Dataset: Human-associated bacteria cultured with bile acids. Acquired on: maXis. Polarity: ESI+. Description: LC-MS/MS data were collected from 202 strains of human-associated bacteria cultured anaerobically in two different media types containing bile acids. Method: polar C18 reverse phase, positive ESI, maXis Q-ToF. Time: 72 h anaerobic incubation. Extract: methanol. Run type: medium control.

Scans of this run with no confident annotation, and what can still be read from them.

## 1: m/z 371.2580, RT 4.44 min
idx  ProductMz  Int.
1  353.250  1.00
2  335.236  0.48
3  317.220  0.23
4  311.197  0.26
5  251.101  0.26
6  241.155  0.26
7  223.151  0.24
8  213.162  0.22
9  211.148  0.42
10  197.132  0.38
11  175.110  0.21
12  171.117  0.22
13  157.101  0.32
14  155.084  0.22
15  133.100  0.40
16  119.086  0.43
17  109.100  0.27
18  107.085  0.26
Ion formula C24H35O3+; adduct and structure open. Possibly formed in the source.

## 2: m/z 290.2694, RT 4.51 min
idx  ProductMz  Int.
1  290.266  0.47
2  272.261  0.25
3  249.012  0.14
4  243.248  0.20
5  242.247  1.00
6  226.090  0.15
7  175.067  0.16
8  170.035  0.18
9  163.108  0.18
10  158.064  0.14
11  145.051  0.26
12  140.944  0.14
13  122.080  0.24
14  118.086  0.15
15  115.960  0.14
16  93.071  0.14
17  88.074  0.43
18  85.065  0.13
Best ion formula, uncertain: C16H36NO3+.

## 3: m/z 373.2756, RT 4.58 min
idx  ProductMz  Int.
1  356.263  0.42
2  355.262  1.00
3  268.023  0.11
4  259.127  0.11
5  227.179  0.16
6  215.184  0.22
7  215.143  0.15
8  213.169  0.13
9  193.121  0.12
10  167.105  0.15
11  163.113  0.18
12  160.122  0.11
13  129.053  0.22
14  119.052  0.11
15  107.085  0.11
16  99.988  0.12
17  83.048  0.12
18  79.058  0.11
Ion formula C24H37O3+; adduct and structure open. This scan alone may not settle the call.

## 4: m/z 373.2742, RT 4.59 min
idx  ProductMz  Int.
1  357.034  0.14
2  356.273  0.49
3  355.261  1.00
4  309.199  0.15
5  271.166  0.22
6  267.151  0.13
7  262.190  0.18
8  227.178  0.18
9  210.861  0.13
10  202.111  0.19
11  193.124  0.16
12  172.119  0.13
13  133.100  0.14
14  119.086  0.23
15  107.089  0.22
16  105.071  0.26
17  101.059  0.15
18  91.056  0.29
Best ion formula, uncertain: C24H37O3+. Much of the strong signal is not assigned to this ion.

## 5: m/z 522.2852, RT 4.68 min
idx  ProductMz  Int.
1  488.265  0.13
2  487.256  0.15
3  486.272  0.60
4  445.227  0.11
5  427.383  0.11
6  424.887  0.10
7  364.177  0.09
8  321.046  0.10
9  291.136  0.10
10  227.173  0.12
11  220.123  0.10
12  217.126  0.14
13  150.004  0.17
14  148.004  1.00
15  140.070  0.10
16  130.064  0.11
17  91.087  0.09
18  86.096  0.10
Likely formula C26H45NO6S ([M+Na]+, ion C26H45NNaO6S+).

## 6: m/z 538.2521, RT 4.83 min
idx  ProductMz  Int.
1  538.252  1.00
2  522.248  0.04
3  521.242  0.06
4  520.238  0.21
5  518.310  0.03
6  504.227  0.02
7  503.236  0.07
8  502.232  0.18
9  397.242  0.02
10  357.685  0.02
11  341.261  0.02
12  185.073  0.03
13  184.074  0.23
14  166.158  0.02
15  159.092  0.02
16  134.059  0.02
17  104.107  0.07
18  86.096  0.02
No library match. No formula scored well. Mass differences fit 2 H2O to 502.232. Low-mass fragments fit 104.107 C5H14NO+, 86.096 C5H12N+. Possible markers: 104.107 (choline).

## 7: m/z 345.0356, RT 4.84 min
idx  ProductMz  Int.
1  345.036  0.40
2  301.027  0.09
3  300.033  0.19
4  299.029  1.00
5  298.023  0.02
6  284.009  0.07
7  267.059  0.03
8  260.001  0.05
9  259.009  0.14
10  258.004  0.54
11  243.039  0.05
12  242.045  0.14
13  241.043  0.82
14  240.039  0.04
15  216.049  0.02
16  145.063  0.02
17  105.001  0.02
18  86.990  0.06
Likely formula C16H12N2O3S2 ([M+H]+, ion C16H13N2O3S2+).
Assigned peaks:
  345.036 C16H13N2O3S2+ (precursor)
  299.029 C15H11N2OS2+
  258.004 C13H8NOS2+
  241.043 C13H9N2OS+
  86.990 C3H3OS+
Possible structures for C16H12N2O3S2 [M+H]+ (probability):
  COc1ccc2c(ccc3nc(C4=NC(C(=O)O)CS4)sc32)c1 (in silico), p=9%
  O=C(O)C1CSC(C2=NC3=CC(C=c4cc(O)ccc4=C3)S2)=N1, p=3%
  something else, p=88%

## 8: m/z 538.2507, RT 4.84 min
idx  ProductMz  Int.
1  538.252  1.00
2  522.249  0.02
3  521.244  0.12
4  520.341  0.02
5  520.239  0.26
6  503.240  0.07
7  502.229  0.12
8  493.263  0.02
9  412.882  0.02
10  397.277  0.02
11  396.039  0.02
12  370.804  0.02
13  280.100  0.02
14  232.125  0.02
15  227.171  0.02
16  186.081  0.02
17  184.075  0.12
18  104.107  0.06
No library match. No formula scored well. Mass differences fit H2O to 520.239, 2 H2O to 502.229. Low-mass fragments fit 104.107 C5H14NO+. Possible markers: 104.107 (choline).

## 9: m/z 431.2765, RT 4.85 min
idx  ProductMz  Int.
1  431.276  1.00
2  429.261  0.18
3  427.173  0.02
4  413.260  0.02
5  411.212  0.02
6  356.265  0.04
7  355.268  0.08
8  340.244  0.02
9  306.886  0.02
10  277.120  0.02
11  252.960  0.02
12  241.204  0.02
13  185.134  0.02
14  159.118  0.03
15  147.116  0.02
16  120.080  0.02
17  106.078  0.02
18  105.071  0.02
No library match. No formula scored well. Low-mass fragments fit 147.116 C11H15+.

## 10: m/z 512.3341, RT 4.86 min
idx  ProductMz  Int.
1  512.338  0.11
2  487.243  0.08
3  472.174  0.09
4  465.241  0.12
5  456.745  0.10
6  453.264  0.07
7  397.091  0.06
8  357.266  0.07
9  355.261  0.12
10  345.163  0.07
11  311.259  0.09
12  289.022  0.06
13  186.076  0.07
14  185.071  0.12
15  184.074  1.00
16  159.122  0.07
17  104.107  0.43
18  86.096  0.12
Likely formula C24H50NO8P ([M+H]+, ion C24H51NO8P+).

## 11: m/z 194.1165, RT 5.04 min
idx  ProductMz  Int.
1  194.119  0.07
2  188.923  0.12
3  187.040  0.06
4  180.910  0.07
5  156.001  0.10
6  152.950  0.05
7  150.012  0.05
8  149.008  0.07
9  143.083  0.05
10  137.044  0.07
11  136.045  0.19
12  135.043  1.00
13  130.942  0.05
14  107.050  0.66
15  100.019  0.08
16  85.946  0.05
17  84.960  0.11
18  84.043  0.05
Ion formula C11H16NO2+; adduct and structure open. This scan alone may not settle the call.

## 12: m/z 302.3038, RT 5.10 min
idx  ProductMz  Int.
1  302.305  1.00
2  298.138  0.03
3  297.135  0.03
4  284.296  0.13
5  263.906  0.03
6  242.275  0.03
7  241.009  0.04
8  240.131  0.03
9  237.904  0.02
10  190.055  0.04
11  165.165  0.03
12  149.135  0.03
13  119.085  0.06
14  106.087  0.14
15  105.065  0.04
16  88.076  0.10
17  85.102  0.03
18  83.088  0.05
Best ion formula, uncertain: C18H40NO2+. This scan alone may not settle the call.

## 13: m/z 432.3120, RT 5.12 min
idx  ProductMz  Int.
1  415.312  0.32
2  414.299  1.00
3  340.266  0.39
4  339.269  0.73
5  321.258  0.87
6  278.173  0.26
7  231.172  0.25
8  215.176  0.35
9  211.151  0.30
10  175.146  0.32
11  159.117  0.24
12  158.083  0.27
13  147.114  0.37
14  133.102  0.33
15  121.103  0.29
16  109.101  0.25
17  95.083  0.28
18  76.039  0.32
Ion formula C26H42NO4+; adduct and structure open.

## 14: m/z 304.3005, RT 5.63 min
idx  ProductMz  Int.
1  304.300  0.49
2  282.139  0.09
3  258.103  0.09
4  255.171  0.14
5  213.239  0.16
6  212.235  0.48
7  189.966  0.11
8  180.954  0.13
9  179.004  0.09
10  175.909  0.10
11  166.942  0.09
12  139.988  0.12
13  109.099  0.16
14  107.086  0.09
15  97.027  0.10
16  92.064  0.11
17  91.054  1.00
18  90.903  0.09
[M]+ of C21H38N; a weak lead is Benzododecinium, CCCCCCCCCCCC[N+](C)(C)Cc1ccccc1 or something close to it.

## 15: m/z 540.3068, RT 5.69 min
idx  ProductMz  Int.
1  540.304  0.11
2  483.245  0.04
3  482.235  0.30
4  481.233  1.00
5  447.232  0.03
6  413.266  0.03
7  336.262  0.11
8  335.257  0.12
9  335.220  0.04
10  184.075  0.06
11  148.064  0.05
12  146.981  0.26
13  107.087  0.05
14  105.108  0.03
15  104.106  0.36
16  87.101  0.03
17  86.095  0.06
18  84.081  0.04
Likely formula C26H48NO7P ([M+Na]+, ion C26H48NNaO7P+).
Assigned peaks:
  540.304 C26H48NNaO7P+ (precursor)
  481.233 C23H39NaO7P+
  184.075 C12H10NO+
  146.981 C2H5NaO4P+
  104.106 C5H14NO+
  86.095 C5H12N+
  84.081 C5H10N+

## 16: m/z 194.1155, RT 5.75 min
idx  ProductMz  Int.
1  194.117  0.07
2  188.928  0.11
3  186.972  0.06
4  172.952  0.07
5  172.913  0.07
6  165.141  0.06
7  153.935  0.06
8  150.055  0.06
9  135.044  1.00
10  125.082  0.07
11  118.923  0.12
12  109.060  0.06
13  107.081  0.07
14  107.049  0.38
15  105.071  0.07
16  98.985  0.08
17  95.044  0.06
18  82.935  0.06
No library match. No formula scored well. Low-mass fragments fit 125.082 C5H9N4+, 107.049 C7H7O+.

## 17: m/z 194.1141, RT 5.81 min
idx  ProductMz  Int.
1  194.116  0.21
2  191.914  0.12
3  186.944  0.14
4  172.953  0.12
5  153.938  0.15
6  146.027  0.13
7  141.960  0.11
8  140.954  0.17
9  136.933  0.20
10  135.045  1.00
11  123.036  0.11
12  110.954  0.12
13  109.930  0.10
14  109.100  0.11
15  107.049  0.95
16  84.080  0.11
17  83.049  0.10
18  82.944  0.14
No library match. No formula scored well. Low-mass fragments fit 84.080 C5H10N+, 83.049 C5H7O+.

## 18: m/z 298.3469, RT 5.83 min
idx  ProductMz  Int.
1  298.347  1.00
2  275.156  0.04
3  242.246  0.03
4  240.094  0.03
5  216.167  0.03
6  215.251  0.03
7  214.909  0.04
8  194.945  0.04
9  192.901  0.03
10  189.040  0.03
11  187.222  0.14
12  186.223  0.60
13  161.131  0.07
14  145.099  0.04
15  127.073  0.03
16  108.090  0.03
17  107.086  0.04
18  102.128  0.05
Best ion formula, uncertain: C20H44N+.

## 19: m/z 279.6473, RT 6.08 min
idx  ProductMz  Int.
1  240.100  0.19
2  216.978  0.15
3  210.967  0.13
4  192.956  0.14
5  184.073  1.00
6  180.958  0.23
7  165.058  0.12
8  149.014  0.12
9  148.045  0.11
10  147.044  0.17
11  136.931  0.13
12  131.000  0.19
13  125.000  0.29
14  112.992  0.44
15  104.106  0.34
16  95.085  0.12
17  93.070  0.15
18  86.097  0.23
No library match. No formula scored well.

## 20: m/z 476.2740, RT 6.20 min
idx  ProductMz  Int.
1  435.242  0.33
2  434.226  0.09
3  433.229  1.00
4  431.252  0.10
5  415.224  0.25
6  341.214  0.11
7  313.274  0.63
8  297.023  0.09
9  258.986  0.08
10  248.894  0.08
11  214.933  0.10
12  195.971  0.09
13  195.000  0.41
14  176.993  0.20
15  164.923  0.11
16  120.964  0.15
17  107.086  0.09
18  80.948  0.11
Ion formula C21H44NNaO7P+; adduct and structure open.

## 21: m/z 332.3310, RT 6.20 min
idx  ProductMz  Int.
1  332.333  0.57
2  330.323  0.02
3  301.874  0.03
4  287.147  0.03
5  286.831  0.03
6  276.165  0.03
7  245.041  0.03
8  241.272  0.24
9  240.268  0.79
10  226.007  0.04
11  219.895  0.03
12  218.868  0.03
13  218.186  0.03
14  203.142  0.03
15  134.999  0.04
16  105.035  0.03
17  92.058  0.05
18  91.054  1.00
[M]+ of C23H42N; probably Benzyl-dimethyl-tetradecylammonium, CCCCCCCCCCCCCC[N+](C)(C)Cc1ccccc1 or a near isomer. This scan alone may not settle the call.
Assigned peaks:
  332.333 C23H42N+ (precursor)
  240.268 C16H34N+
  91.054 C7H7+
Possible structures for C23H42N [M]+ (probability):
  Benzyl-dimethyl-tetradecylammonium, CCCCCCCCCCCCCC[N+](C)(C)Cc1ccccc1, p=35%
  benzyl-dodecyl-methyl-propylazanium, CCCCCCCCCCCC[N+](C)(CCC)Cc1ccccc1, p=3%
  something else, p=62%

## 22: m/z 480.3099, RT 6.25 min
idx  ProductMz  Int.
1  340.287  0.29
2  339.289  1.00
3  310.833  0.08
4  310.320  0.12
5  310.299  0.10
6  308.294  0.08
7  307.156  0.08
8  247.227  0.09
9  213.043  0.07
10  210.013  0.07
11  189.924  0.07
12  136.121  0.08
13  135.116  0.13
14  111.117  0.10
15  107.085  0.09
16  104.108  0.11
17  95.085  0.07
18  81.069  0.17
Best ion formula, uncertain: C23H47NO7P+. Class: Glycerophospholipids.
Assigned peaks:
  339.289 C21H39O3+
  308.294 C20H38NO+
  247.227 C14H31O3+
  135.116 C10H15+
  111.117 C8H15+
  107.085 C8H11+
  104.108 C5H14NO+
  95.085 C7H11+
  81.069 C6H9+

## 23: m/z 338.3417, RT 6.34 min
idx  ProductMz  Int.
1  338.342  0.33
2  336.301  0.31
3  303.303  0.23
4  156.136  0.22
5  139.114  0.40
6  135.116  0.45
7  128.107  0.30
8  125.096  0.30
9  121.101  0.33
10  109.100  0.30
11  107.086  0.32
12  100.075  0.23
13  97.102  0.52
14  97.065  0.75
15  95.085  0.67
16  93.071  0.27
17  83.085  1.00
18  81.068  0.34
A weak lead: FA 22:1 amide, C22H43NO, [M+H]+.
Assigned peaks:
  338.342 C22H44NO+ (precursor)
  303.303 C22H39+
  135.116 C10H15+
  128.107 C7H14NO+
  125.096 C8H13O+
  121.101 C9H13+
  107.086 C8H11+
  100.075 C5H10NO+
  97.102 C7H13+
  97.065 C6H9O+
  95.085 C7H11+
  83.085 C6H11+

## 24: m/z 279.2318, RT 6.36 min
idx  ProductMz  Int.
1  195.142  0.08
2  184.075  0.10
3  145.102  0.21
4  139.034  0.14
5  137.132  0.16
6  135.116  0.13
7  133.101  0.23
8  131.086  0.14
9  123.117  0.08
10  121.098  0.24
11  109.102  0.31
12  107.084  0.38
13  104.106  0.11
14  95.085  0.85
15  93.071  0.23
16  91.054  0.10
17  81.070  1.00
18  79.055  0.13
A weak lead: FA 18:3, C18H30O2, [M+H]+.
Assigned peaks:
  137.132 C10H17+
  135.116 C10H15+
  133.101 C10H13+
  131.086 C10H11+
  123.117 C9H15+
  109.102 C8H13+
  95.085 C7H11+
  91.054 C7H7+
  81.070 C6H9+
  79.055 C6H7+

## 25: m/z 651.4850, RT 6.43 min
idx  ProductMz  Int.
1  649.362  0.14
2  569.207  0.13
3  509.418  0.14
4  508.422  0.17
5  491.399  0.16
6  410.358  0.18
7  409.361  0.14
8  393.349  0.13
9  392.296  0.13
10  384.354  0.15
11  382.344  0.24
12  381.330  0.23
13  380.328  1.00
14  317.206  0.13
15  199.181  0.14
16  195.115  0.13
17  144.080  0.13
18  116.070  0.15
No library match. No formula scored well. Low-mass fragments fit 144.080 C10H10N+, 116.070 C5H10NO2+.
